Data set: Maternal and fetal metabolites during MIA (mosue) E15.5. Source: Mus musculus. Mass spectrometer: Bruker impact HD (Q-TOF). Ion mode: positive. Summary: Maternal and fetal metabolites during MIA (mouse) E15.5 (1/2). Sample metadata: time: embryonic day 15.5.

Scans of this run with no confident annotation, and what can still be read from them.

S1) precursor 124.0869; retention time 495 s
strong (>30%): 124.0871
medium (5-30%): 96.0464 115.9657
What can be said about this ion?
Ion formula probably C6H10N3+. A better scan would help confirm this.

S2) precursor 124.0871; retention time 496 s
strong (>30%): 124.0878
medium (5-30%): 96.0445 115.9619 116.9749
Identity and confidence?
Ion formula probably C6H10N3+. A better scan would help confirm this.

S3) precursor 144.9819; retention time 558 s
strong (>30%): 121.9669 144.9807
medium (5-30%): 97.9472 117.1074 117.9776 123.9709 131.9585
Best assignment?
Likely inorganic or metal-containing ion. Estimated probability 0.80.

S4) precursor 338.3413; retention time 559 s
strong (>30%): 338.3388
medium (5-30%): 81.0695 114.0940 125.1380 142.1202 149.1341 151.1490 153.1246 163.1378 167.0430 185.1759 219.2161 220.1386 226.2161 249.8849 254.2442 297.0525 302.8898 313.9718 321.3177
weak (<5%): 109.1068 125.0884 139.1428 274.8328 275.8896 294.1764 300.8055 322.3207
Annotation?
Low-mass fragments fit 151.1490 C11H19+, 81.0695 C6H9+.

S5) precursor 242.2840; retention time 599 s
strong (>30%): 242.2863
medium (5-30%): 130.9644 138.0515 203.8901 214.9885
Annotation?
The ion is C16H36N+.

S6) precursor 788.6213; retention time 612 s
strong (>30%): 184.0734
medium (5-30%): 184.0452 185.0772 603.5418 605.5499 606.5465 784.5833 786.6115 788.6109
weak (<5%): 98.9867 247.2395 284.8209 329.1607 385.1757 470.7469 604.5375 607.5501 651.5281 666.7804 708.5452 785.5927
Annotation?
Ion C44H87NO8P+, likely [M+H]+ of C44H86NO8P; structure open. Estimated probability 0.93.
Assigned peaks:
m/z 788.6109 precursor
m/z 606.5465 C38H72NO4+
m/z 605.5499 C39H73O4+
m/z 184.0734 C5H15NO4P+

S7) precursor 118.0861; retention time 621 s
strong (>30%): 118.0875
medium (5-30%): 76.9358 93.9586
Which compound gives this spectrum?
Ion formula probably C5H12NO2+.

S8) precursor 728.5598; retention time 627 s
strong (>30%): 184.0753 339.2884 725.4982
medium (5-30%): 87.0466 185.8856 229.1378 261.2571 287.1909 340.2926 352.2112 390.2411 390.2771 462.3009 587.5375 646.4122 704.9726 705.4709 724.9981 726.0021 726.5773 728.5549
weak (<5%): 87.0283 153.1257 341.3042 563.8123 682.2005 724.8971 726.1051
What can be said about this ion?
Ion formula probably C41H79NO7P+. Estimated probability 0.58.
Assigned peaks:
m/z 728.5549 precursor
m/z 587.5375 C39H71O3+
m/z 462.3009 C23H45NO6P+
m/z 341.3042 C21H41O3+
m/z 339.2884 C21H39O3+
m/z 261.2571 C19H33+
m/z 184.0753 C12H10NO+

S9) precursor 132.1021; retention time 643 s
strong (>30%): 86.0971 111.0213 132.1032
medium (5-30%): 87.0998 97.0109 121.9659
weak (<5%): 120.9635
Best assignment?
Ion C6H14NO2+, likely [M+H]+ of C6H13NO2; structure open. A better scan would help confirm this. Estimated probability 0.89.
Candidates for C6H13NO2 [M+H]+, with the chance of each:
Leucine, CC(C)CC(N)C(=O)O, p=0.38
Isoleucine, CCC(C)C(N)C(=O)O, p=0.08
something else, p=0.54
Assigned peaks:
m/z 132.1032 precursor
m/z 86.0971 C5H12N+ (CH2O2 lost)

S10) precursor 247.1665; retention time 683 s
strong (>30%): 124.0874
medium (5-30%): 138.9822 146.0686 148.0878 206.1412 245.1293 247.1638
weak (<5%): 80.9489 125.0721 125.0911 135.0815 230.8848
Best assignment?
Ion formula probably C12H19N6+. A better scan would help confirm this. Estimated probability 0.86.
Assigned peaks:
m/z 247.1638 precursor
m/z 206.1412 C10H16N5+ (C2H3N lost)
m/z 148.0878 C8H10N3+ (C4H9N3 lost)
m/z 124.0874 C6H10N3+

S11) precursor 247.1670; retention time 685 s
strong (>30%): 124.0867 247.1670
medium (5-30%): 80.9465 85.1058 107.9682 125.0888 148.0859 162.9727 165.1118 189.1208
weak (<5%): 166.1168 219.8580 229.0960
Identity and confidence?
Ion formula probably C12H19N6+. A better scan would help confirm this. Estimated probability 0.83.
Assigned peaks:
m/z 247.1670 precursor
m/z 124.0867 C6H10N3+

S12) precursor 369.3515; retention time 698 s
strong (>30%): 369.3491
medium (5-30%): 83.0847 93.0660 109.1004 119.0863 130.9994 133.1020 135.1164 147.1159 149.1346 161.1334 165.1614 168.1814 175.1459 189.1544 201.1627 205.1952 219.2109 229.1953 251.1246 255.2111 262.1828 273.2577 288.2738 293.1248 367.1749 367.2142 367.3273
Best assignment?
The ion is C27H45+.

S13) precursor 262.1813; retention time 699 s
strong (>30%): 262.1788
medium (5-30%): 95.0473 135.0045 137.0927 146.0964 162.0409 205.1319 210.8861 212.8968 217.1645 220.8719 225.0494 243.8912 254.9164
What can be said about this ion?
Ion formula probably C16H24NO2+. A better scan would help confirm this.

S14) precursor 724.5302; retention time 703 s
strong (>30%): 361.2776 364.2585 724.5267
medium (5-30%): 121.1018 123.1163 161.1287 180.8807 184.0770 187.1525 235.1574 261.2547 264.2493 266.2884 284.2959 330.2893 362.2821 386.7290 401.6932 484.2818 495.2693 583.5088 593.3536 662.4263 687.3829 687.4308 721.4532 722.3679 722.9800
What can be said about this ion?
Ion formula probably C41H75NO7P+.

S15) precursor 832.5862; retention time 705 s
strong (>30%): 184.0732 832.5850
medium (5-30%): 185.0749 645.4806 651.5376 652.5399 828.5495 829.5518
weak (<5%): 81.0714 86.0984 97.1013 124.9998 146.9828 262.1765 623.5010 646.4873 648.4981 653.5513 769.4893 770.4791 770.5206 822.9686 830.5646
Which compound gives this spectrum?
Likely the lipid PC 40:7 (C48H82NO8P, [M+H]+). Estimated probability 0.82.
Assigned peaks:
m/z 832.5850 precursor
m/z 651.5376 C43H71O4+
m/z 184.0732 C5H15NO4P+
m/z 124.9998 C2H6O4P+
